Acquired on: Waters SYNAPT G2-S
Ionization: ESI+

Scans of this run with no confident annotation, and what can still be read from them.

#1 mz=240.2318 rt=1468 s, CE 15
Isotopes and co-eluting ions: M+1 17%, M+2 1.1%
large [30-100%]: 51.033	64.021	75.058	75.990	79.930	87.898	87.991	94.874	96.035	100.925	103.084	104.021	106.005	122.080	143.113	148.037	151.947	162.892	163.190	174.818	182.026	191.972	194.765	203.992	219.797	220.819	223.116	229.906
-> Unknown.

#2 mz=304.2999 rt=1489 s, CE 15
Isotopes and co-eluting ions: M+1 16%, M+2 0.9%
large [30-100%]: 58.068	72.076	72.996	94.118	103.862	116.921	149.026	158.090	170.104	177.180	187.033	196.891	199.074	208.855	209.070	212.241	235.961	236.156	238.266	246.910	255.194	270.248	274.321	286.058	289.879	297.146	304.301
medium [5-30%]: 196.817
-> The ion is C21H38N+. A better scan would help confirm this. Much of the strong signal is not assigned to this ion.

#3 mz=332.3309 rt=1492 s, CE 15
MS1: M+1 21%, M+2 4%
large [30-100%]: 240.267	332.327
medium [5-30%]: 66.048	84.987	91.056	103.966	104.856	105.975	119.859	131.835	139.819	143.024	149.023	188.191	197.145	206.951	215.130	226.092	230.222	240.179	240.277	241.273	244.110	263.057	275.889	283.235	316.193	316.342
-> Tentatively Benzyl-dimethyl-tetradecylammonium, CCCCCCCCCCCCCC[N+](C)(C)Cc1ccccc1 or a related isomer (C23H42N, [M]+).

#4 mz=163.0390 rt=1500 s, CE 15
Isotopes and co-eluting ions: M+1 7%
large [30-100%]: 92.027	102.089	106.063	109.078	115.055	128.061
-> Ion formula probably C9H7O3+. A better scan would help confirm this. Much of the strong signal is not assigned to this ion.

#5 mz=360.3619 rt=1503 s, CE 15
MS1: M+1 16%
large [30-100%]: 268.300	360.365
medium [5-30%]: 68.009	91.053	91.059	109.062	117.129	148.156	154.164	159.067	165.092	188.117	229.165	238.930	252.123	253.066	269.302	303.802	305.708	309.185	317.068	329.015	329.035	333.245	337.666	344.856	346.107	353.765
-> Tentatively Cetalkonium, CCCCCCCCCCCCCCCC[N+](C)(C)Cc1ccccc1 or a related isomer (C25H46N, [M]+). Much of the strong signal is not assigned to this ion.

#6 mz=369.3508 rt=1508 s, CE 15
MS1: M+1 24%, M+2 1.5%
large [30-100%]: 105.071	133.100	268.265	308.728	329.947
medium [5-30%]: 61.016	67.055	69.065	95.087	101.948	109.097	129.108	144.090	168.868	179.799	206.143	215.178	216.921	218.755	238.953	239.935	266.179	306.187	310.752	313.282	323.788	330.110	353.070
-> Low-mass fragments fit 67.055 C5H7+.

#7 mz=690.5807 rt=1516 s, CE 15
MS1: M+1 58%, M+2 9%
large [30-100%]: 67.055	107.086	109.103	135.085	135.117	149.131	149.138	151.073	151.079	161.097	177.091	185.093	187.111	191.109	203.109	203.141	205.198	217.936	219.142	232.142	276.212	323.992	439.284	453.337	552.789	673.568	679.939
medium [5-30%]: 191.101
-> Low-mass fragments fit 149.138 C5H17N4O+, 135.117 C10H15+, 107.086 C8H11+, 67.055 C5H7+.

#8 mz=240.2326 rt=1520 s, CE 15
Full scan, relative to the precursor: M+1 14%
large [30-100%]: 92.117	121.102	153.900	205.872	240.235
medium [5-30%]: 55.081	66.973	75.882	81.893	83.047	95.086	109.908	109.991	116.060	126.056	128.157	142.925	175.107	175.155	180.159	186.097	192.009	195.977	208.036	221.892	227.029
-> Low-mass fragments fit 95.086 C7H11+.

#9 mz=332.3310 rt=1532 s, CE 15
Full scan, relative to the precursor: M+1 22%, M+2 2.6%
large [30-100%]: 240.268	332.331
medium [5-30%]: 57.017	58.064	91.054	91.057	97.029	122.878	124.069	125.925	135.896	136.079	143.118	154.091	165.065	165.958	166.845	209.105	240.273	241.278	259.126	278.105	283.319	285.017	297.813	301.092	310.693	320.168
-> Tentatively Benzyl-dimethyl-tetradecylammonium, CCCCCCCCCCCCCC[N+](C)(C)Cc1ccccc1 or a related isomer (C23H42N, [M]+).

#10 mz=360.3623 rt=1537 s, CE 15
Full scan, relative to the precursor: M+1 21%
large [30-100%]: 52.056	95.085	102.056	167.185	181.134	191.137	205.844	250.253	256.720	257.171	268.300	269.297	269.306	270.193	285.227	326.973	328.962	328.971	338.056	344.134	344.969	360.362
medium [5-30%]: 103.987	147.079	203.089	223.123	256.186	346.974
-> Ion formula probably C25H46N+. A better scan would help confirm this. Much of the strong signal is not assigned to this ion.

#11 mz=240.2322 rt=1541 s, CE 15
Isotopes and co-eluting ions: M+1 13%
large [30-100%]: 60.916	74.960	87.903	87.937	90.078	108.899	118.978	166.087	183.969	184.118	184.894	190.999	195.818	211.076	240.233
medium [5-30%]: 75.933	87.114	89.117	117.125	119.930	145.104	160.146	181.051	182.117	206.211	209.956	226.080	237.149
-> Low-mass fragments fit 117.125 C7H17O+.

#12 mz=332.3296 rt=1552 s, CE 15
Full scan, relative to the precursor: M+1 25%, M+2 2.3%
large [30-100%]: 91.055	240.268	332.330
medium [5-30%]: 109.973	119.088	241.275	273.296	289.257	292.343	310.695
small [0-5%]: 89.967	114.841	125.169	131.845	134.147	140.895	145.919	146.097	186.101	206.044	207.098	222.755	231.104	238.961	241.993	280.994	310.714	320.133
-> Tentatively Benzyl-dimethyl-tetradecylammonium, CCCCCCCCCCCCCC[N+](C)(C)Cc1ccccc1 or a related isomer (C23H42N, [M]+). (p = 0.62).
Structure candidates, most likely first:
Benzyl-dimethyl-tetradecylammonium, CCCCCCCCCCCCCC[N+](C)(C)Cc1ccccc1 as [M]+: 0.62
N-benzylhexadecan-1-amine, CCCCCCCCCCCCCCCCNCc1ccccc1 as [M+H]+: 0.05
Piptamine(antibiotic), CCCCCCCCCCCCCCCN(C)Cc1ccccc1 as [M+H]+: 0.04
not listed: 0.29
Assigned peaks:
332.330 C23H42N+ (precursor)
240.268 C16H34N+
91.055 C7H7+

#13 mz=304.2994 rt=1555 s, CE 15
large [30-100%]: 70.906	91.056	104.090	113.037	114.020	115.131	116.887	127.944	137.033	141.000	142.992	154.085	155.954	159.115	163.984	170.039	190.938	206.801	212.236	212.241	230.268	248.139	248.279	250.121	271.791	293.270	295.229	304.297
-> Ion formula probably C21H38N+. The call may need more than this one scan. Much of the strong signal is not assigned to this ion.

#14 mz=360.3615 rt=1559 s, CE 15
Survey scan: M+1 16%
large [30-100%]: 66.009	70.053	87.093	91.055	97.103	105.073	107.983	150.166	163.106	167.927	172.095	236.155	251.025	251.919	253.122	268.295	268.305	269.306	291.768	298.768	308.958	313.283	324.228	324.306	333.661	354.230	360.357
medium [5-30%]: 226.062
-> Ion formula probably C25H46N+. The call may need more than this one scan. Much of the strong signal is not assigned to this ion.

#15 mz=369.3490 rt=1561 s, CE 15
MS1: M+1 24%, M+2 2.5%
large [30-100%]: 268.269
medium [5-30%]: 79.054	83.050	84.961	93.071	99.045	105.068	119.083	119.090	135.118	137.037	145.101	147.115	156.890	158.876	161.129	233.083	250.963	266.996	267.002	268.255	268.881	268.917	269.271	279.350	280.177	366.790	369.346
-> Low-mass fragments fit 135.118 C10H15+, 99.045 C5H7O2+, 93.071 C7H9+.

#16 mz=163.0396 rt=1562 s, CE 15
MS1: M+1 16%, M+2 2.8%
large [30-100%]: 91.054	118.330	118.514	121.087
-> Ion formula probably C9H7O3+. A better scan would help confirm this. Much of the strong signal is not assigned to this ion.

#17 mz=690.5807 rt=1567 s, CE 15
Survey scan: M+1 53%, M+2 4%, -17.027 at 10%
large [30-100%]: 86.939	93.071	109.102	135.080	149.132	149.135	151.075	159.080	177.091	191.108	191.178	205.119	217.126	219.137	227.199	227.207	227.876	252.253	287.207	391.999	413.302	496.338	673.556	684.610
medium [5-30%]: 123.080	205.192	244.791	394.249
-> Neutral losses: NH3 to 673.556. Low-mass fragments fit 109.102 C8H13+, 93.071 C7H9+.

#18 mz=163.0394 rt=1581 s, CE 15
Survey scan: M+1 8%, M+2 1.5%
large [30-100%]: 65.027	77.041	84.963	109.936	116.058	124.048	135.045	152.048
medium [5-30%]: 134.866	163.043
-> Ion formula probably C9H7O3+. A better scan would help confirm this. Much of the strong signal is not assigned to this ion.

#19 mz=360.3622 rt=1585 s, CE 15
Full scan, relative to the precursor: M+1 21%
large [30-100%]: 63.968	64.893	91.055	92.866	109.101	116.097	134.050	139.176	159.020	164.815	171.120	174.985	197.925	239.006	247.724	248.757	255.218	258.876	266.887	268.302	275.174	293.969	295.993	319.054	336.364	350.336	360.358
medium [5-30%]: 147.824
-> The ion is C25H46N+. A better scan would help confirm this. Much of the strong signal is not assigned to this ion.
